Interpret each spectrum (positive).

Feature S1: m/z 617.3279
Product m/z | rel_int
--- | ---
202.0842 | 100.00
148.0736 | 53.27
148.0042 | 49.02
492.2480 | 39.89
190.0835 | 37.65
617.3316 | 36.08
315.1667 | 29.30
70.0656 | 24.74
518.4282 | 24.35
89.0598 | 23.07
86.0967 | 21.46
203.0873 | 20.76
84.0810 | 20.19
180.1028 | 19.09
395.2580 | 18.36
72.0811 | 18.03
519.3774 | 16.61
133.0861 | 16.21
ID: Fragments with one fitting formula: 89.0598 C4H9O2+, 86.0967 C5H12N+, 84.0810 C5H10N+, 72.0811 C4H10N+, 70.0656 C4H8N+. Commonly read as 89.0598 (polyethylene glycol unit), 84.0810 (lysine or pipecolate immonium), 70.0656 (proline immonium), though other structures fit. RT = 3.9 min

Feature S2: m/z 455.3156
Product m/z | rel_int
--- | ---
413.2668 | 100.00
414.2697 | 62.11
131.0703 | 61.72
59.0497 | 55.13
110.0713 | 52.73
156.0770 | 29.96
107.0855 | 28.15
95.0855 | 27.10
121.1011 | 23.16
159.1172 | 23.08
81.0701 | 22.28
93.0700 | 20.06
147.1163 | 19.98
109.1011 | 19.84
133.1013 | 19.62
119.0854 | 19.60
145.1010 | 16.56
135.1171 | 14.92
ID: Likely formula C27H44O4 ([M+Na]+, ion C27H44NaO4+). RT = 4.3 min.
Chance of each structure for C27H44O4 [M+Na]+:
  Calcitetrol, C=C1C(=CC=C2CCCC3(C)C2CCC3C(C)CCC(O)C(C)(C)O)CC(O)CC1O 0.11
  C=CCOC(=O)CCC(C)C1CCC2C3CCC4CC(O)CCC4(C)C3CC(O)C12C 0.06
  1alpha,23S,25-trihydroxycholecalciferol, C=C1C(=CC=C2CCCC3(C)C2CCC3C(C)CC(O)CC(C)(C)O)CC(O)CC1O 0.05
  1-alpha-25,26-dihydroxy-vitamin D3, C=C1C(=CC=C2CCCC3(C)C2CCC3C(C)CCCC(C)(O)CO)CC(O)CC1O 0.05
  other 0.73
Assigned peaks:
  m/z 59.0497 C3H7O+
  m/z 81.0701 C6H9+
  m/z 93.0700 C7H9+
  m/z 95.0855 C7H11+
  m/z 107.0855 C8H11+
  m/z 109.1011 C8H13+
  m/z 119.0854 C9H11+
  m/z 121.1011 C9H13+
  m/z 131.0703 C6H11O3+
  m/z 133.1013 C10H13+
  m/z 135.1171 C10H15+
  m/z 145.1010 C11H13+
  m/z 147.1163 C11H15+
  m/z 159.1172 C12H15+
  m/z 413.2668 C24H38NaO4+

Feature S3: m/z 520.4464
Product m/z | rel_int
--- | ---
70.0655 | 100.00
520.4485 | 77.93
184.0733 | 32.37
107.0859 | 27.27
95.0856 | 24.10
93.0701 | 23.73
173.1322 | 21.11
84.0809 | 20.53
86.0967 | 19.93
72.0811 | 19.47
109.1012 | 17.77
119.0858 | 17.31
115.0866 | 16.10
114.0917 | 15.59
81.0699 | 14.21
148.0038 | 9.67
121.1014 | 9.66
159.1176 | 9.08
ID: Fragments with one fitting formula: 173.1322 C13H17+, 159.1176 C12H15+, 121.1014 C9H13+, 119.0858 C9H11+, 115.0866 C5H11N2O+, 114.0917 C6H12NO+, 109.1012 C8H13+, 107.0859 C8H11+, 95.0856 C7H11+, 93.0701 C7H9+, 86.0967 C5H12N+, 84.0809 C5H10N+, 81.0699 C6H9+, 72.0811 C4H10N+, 70.0655 C4H8N+. Commonly read as 84.0809 (lysine or pipecolate immonium), 70.0655 (proline immonium), though other structures fit. RT = 4.2 min

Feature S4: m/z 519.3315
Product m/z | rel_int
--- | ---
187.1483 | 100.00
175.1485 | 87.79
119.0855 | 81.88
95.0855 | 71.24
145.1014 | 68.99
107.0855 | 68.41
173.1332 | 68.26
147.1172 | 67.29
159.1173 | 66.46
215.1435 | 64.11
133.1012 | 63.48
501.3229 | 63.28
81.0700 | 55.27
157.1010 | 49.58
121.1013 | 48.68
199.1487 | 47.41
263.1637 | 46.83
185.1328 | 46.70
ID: Neutral losses: H2O to 501.3229. Fragments with one fitting formula: 173.1332 C13H17+, 159.1173 C12H15+, 157.1010 C12H13+, 147.1172 C11H15+, 145.1014 C11H13+, 133.1012 C10H13+, 121.1013 C9H13+, 119.0855 C9H11+, 107.0855 C8H11+, 95.0855 C7H11+, 81.0700 C6H9+. RT = 4.4 min

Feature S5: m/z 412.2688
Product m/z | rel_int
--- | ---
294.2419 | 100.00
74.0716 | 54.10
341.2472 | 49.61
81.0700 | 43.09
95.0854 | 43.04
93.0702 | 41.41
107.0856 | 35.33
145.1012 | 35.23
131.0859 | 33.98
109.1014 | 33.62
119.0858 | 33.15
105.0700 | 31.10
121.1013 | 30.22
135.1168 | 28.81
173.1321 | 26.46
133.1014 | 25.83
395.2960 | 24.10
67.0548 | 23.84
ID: Fragments with one fitting formula: 173.1321 C13H17+, 145.1012 C11H13+, 135.1168 C10H15+, 133.1014 C10H13+, 131.0859 C10H11+, 121.1013 C9H13+, 119.0858 C9H11+, 109.1014 C8H13+, 107.0856 C8H11+, 105.0700 C8H9+, 95.0854 C7H11+, 93.0702 C7H9+, 81.0700 C6H9+, 74.0716 C2H8N3+, 67.0548 C5H7+. RT = 4.8 min

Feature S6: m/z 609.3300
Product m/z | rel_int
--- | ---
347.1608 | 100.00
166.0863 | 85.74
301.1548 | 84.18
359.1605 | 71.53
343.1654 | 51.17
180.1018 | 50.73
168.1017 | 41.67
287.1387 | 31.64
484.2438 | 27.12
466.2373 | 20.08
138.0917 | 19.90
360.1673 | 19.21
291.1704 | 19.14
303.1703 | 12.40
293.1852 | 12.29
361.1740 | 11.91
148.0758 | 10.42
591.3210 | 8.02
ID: Best ion formula, uncertain: C33H45N4O7+. Likely class: Tetrapyrroles and derivatives. RT = 4.6 min.
Chance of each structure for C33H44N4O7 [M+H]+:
  CCC1=C(C)C(Cc2[nH]c(Cc3[nH]c(CC4NC(=O)C(C)=C4CCO)c(C)c3CCC(=O)O)c(CCC(=O)O)c2C)NC1=O 0.14
  other 0.86
Assigned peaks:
  m/z 138.0917 C8H12NO+
  m/z 148.0758 C9H10NO+
  m/z 166.0863 C9H12NO2+
  m/z 168.1017 C9H14NO2+
  m/z 180.1018 C10H14NO2+
  m/z 287.1387 C16H19N2O3+
  m/z 291.1704 C16H23N2O3+
  m/z 293.1852 C16H25N2O3+
  m/z 301.1548 C17H21N2O3+
  m/z 303.1703 C17H23N2O3+
  m/z 343.1654 C19H23N2O4+
  m/z 347.1608 C18H23N2O5+
  m/z 359.1605 C19H23N2O5+
  m/z 360.1673 C19H24N2O5+•
  m/z 361.1740 C14H25N4O7+
  m/z 466.2373 C31H32NO3+
  m/z 484.2438 C26H34N3O6+
  m/z 591.3210 C33H43N4O6+

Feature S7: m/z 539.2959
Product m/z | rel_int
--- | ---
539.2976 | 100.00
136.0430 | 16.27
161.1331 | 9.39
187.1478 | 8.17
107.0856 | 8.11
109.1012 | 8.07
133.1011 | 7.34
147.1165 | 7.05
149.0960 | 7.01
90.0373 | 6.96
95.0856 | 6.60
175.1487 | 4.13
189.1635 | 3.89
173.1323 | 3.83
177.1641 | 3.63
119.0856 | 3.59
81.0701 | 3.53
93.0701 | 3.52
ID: Fragments with one fitting formula: 173.1323 C13H17+, 161.1331 C12H17+, 147.1165 C11H15+, 133.1011 C10H13+, 119.0856 C9H11+, 109.1012 C8H13+, 107.0856 C8H11+, 95.0856 C7H11+, 93.0701 C7H9+, 81.0701 C6H9+. RT = 5.0 min

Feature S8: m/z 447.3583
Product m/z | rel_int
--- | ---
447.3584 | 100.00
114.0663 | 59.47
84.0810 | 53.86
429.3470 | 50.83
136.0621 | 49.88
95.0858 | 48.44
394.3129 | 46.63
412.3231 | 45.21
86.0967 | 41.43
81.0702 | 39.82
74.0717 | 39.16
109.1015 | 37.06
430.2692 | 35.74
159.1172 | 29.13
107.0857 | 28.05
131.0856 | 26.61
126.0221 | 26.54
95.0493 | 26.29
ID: Best ion formula, uncertain: C27H47N2O3+. RT = 3.9 min.
Assigned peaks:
  m/z 81.0702 C6H9+
  m/z 84.0810 C5H10N+
  m/z 86.0967 C5H12N+
  m/z 95.0493 C6H7O+
  m/z 95.0858 C7H11+
  m/z 107.0857 C8H11+
  m/z 109.1015 C8H13+
  m/z 131.0856 C10H11+
  m/z 159.1172 C12H15+
  m/z 394.3129 C27H40NO+
  m/z 412.3231 C27H42NO2+
  m/z 429.3470 C27H45N2O2+
  m/z 447.3584 precursor

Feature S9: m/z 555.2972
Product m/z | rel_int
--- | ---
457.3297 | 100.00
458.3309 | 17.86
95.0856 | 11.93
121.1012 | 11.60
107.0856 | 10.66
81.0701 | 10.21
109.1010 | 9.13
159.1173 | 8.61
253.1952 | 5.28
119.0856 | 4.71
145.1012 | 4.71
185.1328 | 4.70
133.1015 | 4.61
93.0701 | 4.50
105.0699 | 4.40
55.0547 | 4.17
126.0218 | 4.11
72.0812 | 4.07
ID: Likely formula C27H48O8S ([M+Na]+, ion C27H48NaO8S+). Another ion of the same compound would help confirm this. RT = 4.4 min.
Assigned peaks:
  m/z 55.0547 C4H7+
  m/z 81.0701 C6H9+
  m/z 93.0701 C7H9+
  m/z 95.0856 C7H11+
  m/z 105.0699 C8H9+
  m/z 107.0856 C8H11+
  m/z 109.1010 C8H13+
  m/z 119.0856 C9H11+
  m/z 121.1012 C9H13+
  m/z 133.1015 C10H13+
  m/z 145.1012 C11H13+
  m/z 159.1173 C12H15+
  m/z 185.1328 C14H17+
  m/z 457.3297 C27H46NaO4+

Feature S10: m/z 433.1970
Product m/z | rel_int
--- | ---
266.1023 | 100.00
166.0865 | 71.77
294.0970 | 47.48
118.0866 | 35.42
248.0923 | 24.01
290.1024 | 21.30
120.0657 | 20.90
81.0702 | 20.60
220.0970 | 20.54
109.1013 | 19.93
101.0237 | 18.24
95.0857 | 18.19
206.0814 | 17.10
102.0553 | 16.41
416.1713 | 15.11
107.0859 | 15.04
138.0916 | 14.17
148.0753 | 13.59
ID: Best ion formula, uncertain: C22H29N2O7+. RT = 4.0 min.
Assigned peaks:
  m/z 81.0702 C6H9+
  m/z 95.0857 C7H11+
  m/z 101.0237 C4H5O3+
  m/z 102.0553 C4H8NO2+
  m/z 107.0859 C8H11+
  m/z 109.1013 C8H13+
  m/z 118.0866 C5H12NO2+
  m/z 120.0657 C4H10NO3+
  m/z 138.0916 C8H12NO+
  m/z 148.0753 C9H10NO+
  m/z 166.0865 C9H12NO2+
  m/z 206.0814 C11H12NO3+
  m/z 220.0970 C12H14NO3+
  m/z 248.0923 C13H14NO4+
  m/z 266.1023 C13H16NO5+
  m/z 290.1024 C15H16NO5+
  m/z 294.0970 C14H16NO6+
  m/z 416.1713 C22H26NO7+

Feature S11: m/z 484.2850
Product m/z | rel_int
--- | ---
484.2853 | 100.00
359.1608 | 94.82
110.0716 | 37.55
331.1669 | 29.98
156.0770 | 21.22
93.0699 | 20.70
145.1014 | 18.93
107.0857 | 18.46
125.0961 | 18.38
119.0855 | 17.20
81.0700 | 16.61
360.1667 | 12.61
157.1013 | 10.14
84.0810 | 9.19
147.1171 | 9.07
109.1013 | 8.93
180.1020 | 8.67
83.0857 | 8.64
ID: Fragments with one fitting formula: 157.1013 C12H13+, 147.1171 C11H15+, 145.1014 C11H13+, 119.0855 C9H11+, 109.1013 C8H13+, 107.0857 C8H11+, 93.0699 C7H9+, 84.0810 C5H10N+, 83.0857 C6H11+, 81.0700 C6H9+. RT = 4.0 min

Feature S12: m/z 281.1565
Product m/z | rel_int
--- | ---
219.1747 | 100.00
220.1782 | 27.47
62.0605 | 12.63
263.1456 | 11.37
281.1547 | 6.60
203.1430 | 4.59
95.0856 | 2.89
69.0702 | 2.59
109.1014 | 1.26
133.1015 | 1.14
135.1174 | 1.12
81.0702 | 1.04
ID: Neutral losses: H2O to 263.1456. Fragments with one fitting formula: 62.0605 C2H8NO+. RT = 4.1 min

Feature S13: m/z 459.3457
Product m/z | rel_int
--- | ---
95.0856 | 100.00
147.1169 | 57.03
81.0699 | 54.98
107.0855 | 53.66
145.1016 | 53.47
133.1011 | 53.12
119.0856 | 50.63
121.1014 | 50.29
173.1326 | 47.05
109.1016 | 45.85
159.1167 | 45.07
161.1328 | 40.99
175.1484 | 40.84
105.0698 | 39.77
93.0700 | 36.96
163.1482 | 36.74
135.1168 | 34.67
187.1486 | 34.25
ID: Fragments with one fitting formula: 173.1326 C13H17+, 163.1482 C12H19+, 161.1328 C12H17+, 159.1167 C12H15+, 147.1169 C11H15+, 145.1016 C11H13+, 135.1168 C10H15+, 133.1011 C10H13+, 121.1014 C9H13+, 119.0856 C9H11+, 109.1016 C8H13+, 107.0855 C8H11+, 105.0698 C8H9+, 95.0856 C7H11+, 93.0700 C7H9+, 81.0699 C6H9+. RT = 4.3 min

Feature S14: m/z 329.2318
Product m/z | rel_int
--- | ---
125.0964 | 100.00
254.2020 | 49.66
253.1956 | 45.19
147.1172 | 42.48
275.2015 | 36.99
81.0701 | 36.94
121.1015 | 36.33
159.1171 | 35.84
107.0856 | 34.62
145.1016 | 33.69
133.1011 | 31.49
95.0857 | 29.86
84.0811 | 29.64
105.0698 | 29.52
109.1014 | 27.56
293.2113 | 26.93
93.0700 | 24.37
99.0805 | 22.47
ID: Neutral losses: 2 H2O to 293.2113, 3 H2O to 275.2015. Fragments with one fitting formula: 159.1171 C12H15+, 147.1172 C11H15+, 145.1016 C11H13+, 125.0964 C8H13O+, 121.1015 C9H13+, 109.1014 C8H13+, 107.0856 C8H11+, 105.0698 C8H9+, 95.0857 C7H11+, 93.0700 C7H9+, 84.0811 C5H10N+, 81.0701 C6H9+. Commonly read as 84.0811 (lysine or pipecolate immonium), though other structures fit. RT = 3.6 min

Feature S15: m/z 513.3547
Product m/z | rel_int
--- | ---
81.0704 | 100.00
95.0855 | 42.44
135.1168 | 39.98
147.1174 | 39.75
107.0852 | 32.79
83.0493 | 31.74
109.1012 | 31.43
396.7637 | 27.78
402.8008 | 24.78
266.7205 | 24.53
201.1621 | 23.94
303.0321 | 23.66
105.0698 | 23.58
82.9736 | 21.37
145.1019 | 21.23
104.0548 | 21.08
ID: Candidate ion formulas, none certain: C30H50NaO5+ (score 0.10, explains 73%). Fragments with one fitting formula: 147.1174 C11H15+, 145.1019 C11H13+, 135.1168 C10H15+, 109.1012 C8H13+, 107.0852 C8H11+, 105.0698 C8H9+, 95.0855 C7H11+, 81.0704 C6H9+. RT = 5.0 min

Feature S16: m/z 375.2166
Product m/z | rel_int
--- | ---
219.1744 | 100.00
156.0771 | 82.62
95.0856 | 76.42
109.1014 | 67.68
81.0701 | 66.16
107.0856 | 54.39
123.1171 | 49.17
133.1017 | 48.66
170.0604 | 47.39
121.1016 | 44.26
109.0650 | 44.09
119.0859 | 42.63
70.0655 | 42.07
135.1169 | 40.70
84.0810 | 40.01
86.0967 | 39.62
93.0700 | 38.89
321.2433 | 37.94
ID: Fragments with one fitting formula: 135.1169 C10H15+, 133.1017 C10H13+, 123.1171 C9H15+, 121.1016 C9H13+, 119.0859 C9H11+, 109.1014 C8H13+, 109.0650 C7H9O+, 107.0856 C8H11+, 95.0856 C7H11+, 93.0700 C7H9+, 86.0967 C5H12N+, 84.0810 C5H10N+, 81.0701 C6H9+, 70.0655 C4H8N+. Commonly read as 86.0967 (leucine or isoleucine immonium), 84.0810 (lysine or pipecolate immonium), 70.0655 (proline immonium), though other structures fit. RT = 3.6 min

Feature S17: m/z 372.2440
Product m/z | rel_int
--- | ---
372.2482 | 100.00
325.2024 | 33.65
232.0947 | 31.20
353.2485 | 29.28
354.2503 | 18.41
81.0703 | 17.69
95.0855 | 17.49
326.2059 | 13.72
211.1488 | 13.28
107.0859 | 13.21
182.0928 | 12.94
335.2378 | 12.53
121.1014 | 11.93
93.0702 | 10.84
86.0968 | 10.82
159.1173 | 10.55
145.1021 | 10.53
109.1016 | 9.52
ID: Fragments with one fitting formula: 159.1173 C12H15+, 145.1021 C11H13+, 121.1014 C9H13+, 109.1016 C8H13+, 107.0859 C8H11+, 95.0855 C7H11+, 93.0702 C7H9+, 86.0968 C5H12N+, 81.0703 C6H9+. Commonly read as 86.0968 (leucine or isoleucine immonium), though other structures fit. RT = 3.6 min

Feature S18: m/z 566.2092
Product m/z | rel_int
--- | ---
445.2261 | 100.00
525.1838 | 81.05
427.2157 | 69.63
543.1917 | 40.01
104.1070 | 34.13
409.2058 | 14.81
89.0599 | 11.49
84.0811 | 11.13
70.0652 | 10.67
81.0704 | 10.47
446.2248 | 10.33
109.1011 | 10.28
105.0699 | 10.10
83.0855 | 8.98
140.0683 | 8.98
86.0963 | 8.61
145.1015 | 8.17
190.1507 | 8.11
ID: Fragments with one fitting formula: 145.1015 C11H13+, 109.1011 C8H13+, 105.0699 C8H9+, 104.1070 C5H14NO+, 89.0599 C4H9O2+, 86.0963 C5H12N+, 84.0811 C5H10N+, 83.0855 C6H11+, 81.0704 C6H9+, 70.0652 C4H8N+. Commonly read as 104.1070 (choline), though other structures fit. RT = 4.2 min

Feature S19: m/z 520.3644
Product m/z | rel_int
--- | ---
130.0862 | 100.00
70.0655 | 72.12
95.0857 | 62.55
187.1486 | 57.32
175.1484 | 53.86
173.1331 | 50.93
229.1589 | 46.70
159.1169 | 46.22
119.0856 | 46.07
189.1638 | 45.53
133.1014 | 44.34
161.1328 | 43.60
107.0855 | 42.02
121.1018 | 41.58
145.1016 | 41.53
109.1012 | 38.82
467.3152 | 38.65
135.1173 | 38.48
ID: Best ion formula, uncertain: C30H50NO6+. Another ion of the same compound would help confirm this. RT = 4.6 min.
Assigned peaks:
  m/z 95.0857 C7H11+
  m/z 107.0855 C8H11+
  m/z 109.1012 C8H13+
  m/z 119.0856 C9H11+
  m/z 121.1018 C9H13+
  m/z 133.1014 C10H13+
  m/z 135.1173 C10H15+
  m/z 145.1016 C11H13+
  m/z 159.1169 C12H15+
  m/z 161.1328 C12H17+
  m/z 173.1331 C13H17+
  m/z 175.1484 C13H19+
  m/z 187.1486 C14H19+
  m/z 189.1638 C14H21+
  m/z 229.1589 C16H21O+
  m/z 467.3152 C30H43O4+

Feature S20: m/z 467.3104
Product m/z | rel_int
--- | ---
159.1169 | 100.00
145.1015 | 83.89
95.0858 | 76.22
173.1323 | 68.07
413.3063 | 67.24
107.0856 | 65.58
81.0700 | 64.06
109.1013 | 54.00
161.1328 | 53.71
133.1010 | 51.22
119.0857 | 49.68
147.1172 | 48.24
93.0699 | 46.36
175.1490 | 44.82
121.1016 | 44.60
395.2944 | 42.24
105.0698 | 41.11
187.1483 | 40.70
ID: Candidate ion formulas, none certain: C25H43N2O6+ (score 0.24, explains 90%). Fragments with one fitting formula: 173.1323 C13H17+, 161.1328 C12H17+, 159.1169 C12H15+, 147.1172 C11H15+, 145.1015 C11H13+, 133.1010 C10H13+, 121.1016 C9H13+, 119.0857 C9H11+, 109.1013 C8H13+, 107.0856 C8H11+, 105.0698 C8H9+, 95.0858 C7H11+, 93.0699 C7H9+, 81.0700 C6H9+. RT = 4.6 min

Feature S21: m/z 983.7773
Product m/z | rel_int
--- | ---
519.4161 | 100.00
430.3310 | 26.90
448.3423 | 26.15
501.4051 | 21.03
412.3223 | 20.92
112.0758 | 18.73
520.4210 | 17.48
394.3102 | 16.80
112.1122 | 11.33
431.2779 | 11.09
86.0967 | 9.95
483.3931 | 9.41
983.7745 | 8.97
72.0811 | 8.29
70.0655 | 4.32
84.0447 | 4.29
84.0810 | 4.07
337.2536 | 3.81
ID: Best ion formula, uncertain: C58H103N4O8+. RT = 4.7 min.
Chance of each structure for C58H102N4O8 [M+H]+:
  CC(CCC(=O)NCCCNCCCCNCCCNC(=O)CCC(C)C1CCC2C3C(O)CC4CC(O)CCC4(C)C3CC(O)C12C)C1CCC2C3C(O)CC4CC(O)CCC4(C)C3CC(O)C12C 0.46
  other 0.54
Assigned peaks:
  m/z 70.0655 C4H8N+
  m/z 72.0811 C4H10N+
  m/z 84.0447 C4H6NO+
  m/z 84.0810 C5H10N+
  m/z 86.0967 C5H12N+
  m/z 112.0758 C6H10NO+
  m/z 112.1122 C7H14N+
  m/z 394.3102 C27H40NO+
  m/z 412.3223 C27H42NO2+
  m/z 430.3310 C27H44NO3+
  m/z 448.3423 C27H46NO4+
  m/z 501.4051 C31H53N2O3+
  m/z 519.4161 C31H55N2O4+
  m/z 983.7745 precursor

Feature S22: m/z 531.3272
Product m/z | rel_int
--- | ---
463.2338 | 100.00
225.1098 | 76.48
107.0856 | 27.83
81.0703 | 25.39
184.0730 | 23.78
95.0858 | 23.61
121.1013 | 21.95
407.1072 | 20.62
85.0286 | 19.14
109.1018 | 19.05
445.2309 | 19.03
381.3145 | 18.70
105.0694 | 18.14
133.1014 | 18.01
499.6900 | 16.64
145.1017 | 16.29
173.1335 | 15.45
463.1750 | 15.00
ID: Fragments with one fitting formula: 173.1335 C13H17+, 145.1017 C11H13+, 133.1014 C10H13+, 121.1013 C9H13+, 109.1018 C8H13+, 107.0856 C8H11+, 105.0694 C8H9+, 95.0858 C7H11+, 85.0286 C4H5O2+, 81.0703 C6H9+. RT = 5.0 min

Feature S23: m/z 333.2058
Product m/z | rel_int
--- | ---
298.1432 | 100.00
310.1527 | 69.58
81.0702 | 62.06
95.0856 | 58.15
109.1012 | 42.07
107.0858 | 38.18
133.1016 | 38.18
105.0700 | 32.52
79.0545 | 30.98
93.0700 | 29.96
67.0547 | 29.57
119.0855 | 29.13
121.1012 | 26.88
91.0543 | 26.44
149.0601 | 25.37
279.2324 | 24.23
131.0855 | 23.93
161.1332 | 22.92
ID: Likely formula C20H28O4 ([M+H]+, ion C20H29O4+). RT = 4.2 min.
Assigned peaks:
  m/z 67.0547 C5H7+
  m/z 79.0545 C6H7+
  m/z 81.0702 C6H9+
  m/z 91.0543 C7H7+
  m/z 93.0700 C7H9+
  m/z 95.0856 C7H11+
  m/z 105.0700 C8H9+
  m/z 107.0858 C8H11+
  m/z 109.1012 C8H13+
  m/z 119.0855 C9H11+
  m/z 121.1012 C9H13+
  m/z 131.0855 C10H11+
  m/z 133.1016 C10H13+
  m/z 149.0601 C9H9O2+
  m/z 161.1332 C12H17+

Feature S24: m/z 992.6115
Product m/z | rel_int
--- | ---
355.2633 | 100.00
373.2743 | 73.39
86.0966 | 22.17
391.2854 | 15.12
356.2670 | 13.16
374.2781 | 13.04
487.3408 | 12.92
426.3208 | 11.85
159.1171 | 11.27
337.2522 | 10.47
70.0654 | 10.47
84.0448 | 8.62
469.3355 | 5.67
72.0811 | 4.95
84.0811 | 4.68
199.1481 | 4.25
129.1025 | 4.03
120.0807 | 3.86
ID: Fragments with one fitting formula: 159.1171 C12H15+, 86.0966 C5H12N+, 84.0448 C4H6NO+, 70.0654 C4H8N+. Commonly read as 86.0966 (leucine or isoleucine immonium), though other structures fit. RT = 4.7 min

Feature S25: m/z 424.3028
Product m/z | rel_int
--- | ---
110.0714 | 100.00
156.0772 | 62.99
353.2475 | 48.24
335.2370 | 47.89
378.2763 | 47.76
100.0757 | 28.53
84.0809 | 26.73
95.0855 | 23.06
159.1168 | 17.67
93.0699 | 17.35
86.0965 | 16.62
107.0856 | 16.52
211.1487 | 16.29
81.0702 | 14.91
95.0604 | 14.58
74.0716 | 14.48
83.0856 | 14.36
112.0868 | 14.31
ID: Ion formula C24H42NO5+; adduct and structure open. Likely class: Steroids and steroid derivatives. RT = 3.6 min.
Assigned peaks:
  m/z 81.0702 C6H9+
  m/z 83.0856 C6H11+
  m/z 93.0699 C7H9+
  m/z 95.0855 C7H11+
  m/z 107.0856 C8H11+
  m/z 159.1168 C12H15+
  m/z 211.1487 C16H19+
  m/z 335.2370 C24H31O+
  m/z 353.2475 C24H33O2+
  m/z 378.2763 C23H38O4+•
